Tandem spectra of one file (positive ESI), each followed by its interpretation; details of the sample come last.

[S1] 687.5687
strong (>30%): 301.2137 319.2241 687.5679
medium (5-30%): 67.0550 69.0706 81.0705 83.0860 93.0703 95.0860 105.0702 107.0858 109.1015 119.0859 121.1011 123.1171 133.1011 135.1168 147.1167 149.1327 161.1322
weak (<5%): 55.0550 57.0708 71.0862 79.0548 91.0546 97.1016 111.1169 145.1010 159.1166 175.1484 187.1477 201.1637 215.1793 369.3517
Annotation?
Tentative composition C45H76NaO3+. Observed at 23.9 min.

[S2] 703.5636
strong (>30%): 195.0990 [C9H16NaO3+] 247.1302 335.2190
medium (5-30%): 57.0708 [C4H9+] 67.0549 [C5H7+] 69.0707 [C5H9+] 71.0863 [C5H11+] 81.0705 [C6H9+] 83.0111 [C2H4NaO2+] 83.0862 [C6H11+] 93.0704 [C7H9+] 95.0860 [C7H11+] 97.1016 [C7H13+] 105.0702 [C8H9+] 107.0860 [C8H11+] 109.1015 [C8H13+] 119.0858 [C9H11+] 121.1012 [C9H13+] 123.1171 [C9H15+] 133.1013 [C10H13+] 135.1171 [C10H15+] 145.1012 [C11H13+] 147.1167 [C11H15+] 149.1330 [C11H17+] 161.1326 [C12H17+] 175.1096 [C10H16NaO+] 175.1476 317.2086 615.4749 703.5649 [precursor]
weak (<5%): 55.0552 91.0546 [C7H7+] 159.1164 215.1800 319.2237 563.4417
Identity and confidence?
Tentative composition C45H76NaO4+. (p = 0.71). Observed at 23.9 min.

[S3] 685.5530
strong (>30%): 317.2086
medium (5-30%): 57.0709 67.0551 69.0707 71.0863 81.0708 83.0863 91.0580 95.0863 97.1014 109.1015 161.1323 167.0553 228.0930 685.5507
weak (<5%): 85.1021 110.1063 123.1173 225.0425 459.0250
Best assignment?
Tentative composition C45H74NaO3+. Observed at 24.0 min.

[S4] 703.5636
strong (>30%): 195.0991 [C9H16NaO3+] 247.1305 [C13H20NaO3+] 335.2189
medium (5-30%): 55.0551 [C4H7+] 57.0707 [C4H9+] 67.0552 [C5H7+] 69.0707 [C5H9+] 71.0864 [C5H11+] 79.0550 [C6H7+] 81.0705 [C6H9+] 83.0111 [C2H4NaO2+] 83.0863 [C6H11+] 89.0597 93.0704 [C7H9+] 95.0860 [C7H11+] 105.0702 [C8H9+] 107.0861 [C8H11+] 109.1015 [C8H13+] 119.0860 [C9H11+] 121.1016 [C9H13+] 123.1175 [C9H15+] 133.1013 [C10H13+] 135.1168 [C10H15+] 147.1165 [C11H15+] 149.1328 [C11H17+] 159.1167 [C12H15+] 161.1325 [C12H17+] 175.1489 [C13H19+] 317.2090 615.4774 [C40H64NaO3+] 703.5659 [precursor]
weak (<5%): 91.0546 [C7H7+] 97.1019 [C7H13+] 145.1012 [C11H13+] 261.1460 563.4445 [C36H60NaO3+]
Which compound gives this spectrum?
Tentative composition C45H76NaO4+. (p = 0.71). Observed at 24.0 min.

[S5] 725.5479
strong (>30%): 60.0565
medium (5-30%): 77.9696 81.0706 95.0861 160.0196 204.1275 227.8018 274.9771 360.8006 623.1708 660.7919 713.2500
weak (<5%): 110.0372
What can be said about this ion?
Small ions: 95.0861 C7H11+, 81.0706 C6H9+. No formula scored well. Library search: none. Observed at 24.0 min.

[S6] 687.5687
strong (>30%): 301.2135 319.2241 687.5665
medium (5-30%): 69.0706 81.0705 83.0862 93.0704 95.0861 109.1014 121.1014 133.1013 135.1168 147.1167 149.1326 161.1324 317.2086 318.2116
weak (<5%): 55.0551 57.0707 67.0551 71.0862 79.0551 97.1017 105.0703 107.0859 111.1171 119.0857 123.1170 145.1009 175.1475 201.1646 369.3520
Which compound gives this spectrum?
Tentative composition C45H76NaO3+. Observed at 24.0 min.

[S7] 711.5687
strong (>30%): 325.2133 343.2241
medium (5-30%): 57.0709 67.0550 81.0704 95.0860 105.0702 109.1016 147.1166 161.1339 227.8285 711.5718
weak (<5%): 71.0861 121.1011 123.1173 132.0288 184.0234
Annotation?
Tentative composition C47H76NaO3+. Observed at 24.1 min.

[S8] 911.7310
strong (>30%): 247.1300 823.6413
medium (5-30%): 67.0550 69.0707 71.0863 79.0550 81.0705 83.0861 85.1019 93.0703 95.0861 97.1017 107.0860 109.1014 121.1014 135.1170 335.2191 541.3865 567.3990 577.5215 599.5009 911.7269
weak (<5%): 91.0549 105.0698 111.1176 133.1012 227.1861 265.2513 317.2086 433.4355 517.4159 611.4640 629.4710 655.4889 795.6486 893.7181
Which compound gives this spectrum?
Small ions: 135.1170 C10H15+, 121.1014 C9H13+, 109.1014 C8H13+, 107.0860 C8H11+, 97.1017 C7H13+, 95.0861 C7H11+, 93.0703 C7H9+, 85.1019 C6H13+, 83.0861 C6H11+, 81.0705 C6H9+, 79.0550 C6H7+, 71.0863 C5H11+. No formula scored well. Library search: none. Observed at 24.1 min.

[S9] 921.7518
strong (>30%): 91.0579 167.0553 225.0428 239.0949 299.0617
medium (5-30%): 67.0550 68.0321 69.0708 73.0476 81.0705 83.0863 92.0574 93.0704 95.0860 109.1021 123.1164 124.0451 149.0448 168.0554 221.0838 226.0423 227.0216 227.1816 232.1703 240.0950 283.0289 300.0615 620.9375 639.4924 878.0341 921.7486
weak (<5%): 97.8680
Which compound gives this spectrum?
Likely siloxane background ion. (p = 0.95). Observed at 24.1 min.

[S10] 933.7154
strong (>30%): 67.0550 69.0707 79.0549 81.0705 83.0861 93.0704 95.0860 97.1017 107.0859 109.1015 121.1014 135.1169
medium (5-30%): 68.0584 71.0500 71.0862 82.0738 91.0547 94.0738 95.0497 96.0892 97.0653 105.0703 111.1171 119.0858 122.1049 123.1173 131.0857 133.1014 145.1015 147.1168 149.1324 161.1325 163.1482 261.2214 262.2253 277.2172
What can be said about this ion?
Small ions: 145.1015 C11H13+, 133.1014 C10H13+, 131.0857 C10H11+, 123.1173 C9H15+, 121.1014 C9H13+, 119.0858 C9H11+, 111.1171 C8H15+, 109.1015 C8H13+, 107.0859 C8H11+, 105.0703 C8H9+, 97.1017 C7H13+, 97.0653 C6H9O+, 95.0860 C7H11+, 95.0497 C6H7O+, 93.0704 C7H9+, 91.0547 C7H7+, 83.0861 C6H11+, 81.0705 C6H9+, 79.0549 C6H7+, 71.0862 C5H11+. No formula scored well. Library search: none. Observed at 24.1 min.

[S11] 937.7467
strong (>30%): 567.4019 849.6570
medium (5-30%): 67.0551 [C5H7+] 69.0706 [C5H9+] 71.0864 [C5H11+] 79.0550 [C6H7+] 81.0705 [C6H9+] 83.0861 [C6H11+] 93.0705 [C7H9+] 95.0860 [C7H11+] 97.1018 [C7H13+] 107.0858 [C8H11+] 109.1015 [C8H13+] 111.1172 [C8H15+] 121.1012 [C9H13+] 135.1166 [C10H15+] 247.1308 [C13H20NaO3+] 335.2176 625.5185 [C39H70NaO4+] 655.4894 937.7422 [precursor]
weak (<5%): 75.9660 85.1015 91.0547 [C7H7+] 105.0707 119.0856 123.1171 147.1167 235.1295 251.1236 603.5374 [C39H71O4+] 807.6434 821.6613 919.7261
What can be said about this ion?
Tentative composition C57H102NaO8+. (p = 0.68). Observed at 24.1 min.

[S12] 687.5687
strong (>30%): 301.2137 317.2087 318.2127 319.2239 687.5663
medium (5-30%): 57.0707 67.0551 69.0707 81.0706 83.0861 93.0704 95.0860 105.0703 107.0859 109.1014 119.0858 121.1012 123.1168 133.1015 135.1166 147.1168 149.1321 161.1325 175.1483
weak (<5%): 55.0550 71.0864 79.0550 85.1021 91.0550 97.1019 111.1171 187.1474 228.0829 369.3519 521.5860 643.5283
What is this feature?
Ion C45H76NaO3+, likely [M+Na]+ of C45H76O3; structure open. Observed at 24.1 min.

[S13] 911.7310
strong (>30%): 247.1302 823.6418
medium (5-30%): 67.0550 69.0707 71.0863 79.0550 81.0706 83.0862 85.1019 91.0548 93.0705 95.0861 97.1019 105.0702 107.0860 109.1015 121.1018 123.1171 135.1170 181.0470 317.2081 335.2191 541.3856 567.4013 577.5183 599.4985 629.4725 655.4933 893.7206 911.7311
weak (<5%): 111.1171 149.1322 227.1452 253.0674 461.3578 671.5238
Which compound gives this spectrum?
Small ions: 135.1170 C10H15+, 123.1171 C9H15+, 121.1018 C9H13+, 109.1015 C8H13+, 107.0860 C8H11+, 105.0702 C8H9+, 97.1019 C7H13+, 95.0861 C7H11+, 93.0705 C7H9+, 91.0548 C7H7+, 85.1019 C6H13+, 83.0862 C6H11+, 81.0706 C6H9+, 79.0550 C6H7+, 71.0863 C5H11+. No formula scored well. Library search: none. Observed at 24.2 min.

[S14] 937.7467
strong (>30%): 67.0550 [C5H7+] 69.0707 [C5H9+] 81.0705 [C6H9+] 95.0860 [C7H11+] 567.4016 849.6578
medium (5-30%): 79.0550 [C6H7+] 83.0861 [C6H11+] 91.0547 [C7H7+] 93.0704 [C7H9+] 97.1016 [C7H13+] 107.0860 [C8H11+] 109.1015 [C8H13+] 111.1171 [C8H15+] 121.1012 [C9H13+] 135.1168 [C10H15+] 149.1324 [C11H17+] 247.1301 317.2070 335.2177 475.3038 [C26H44NaO6+] 487.3759 545.4210 603.5339 [C37H72NaO4+] 625.5164 637.4814 [C39H66NaO5+] 655.4906 697.5394 [C42H74NaO6+] 797.6199 937.7449 [precursor]
weak (<5%): 71.0861 [C5H11+] 105.0704 [C8H9+] 119.0861 [C9H11+] 123.1170 531.3674 [C30H52NaO6+] 919.7327
Which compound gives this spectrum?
Tentative composition C57H102NaO8+. (p = 0.68). Observed at 24.2 min.

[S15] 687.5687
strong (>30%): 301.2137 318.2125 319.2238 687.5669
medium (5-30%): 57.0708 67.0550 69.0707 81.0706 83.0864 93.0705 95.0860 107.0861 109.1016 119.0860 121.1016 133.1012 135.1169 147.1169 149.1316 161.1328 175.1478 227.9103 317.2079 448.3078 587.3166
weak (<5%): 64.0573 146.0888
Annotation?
Tentative composition C45H76NaO3+. Observed at 24.2 min.

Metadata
Source: Homo sapiens
Mass spectrometer: Q Exactive Plus
Sample metadata: extract: MTBE/methanol; material: blood plasma
Dataset: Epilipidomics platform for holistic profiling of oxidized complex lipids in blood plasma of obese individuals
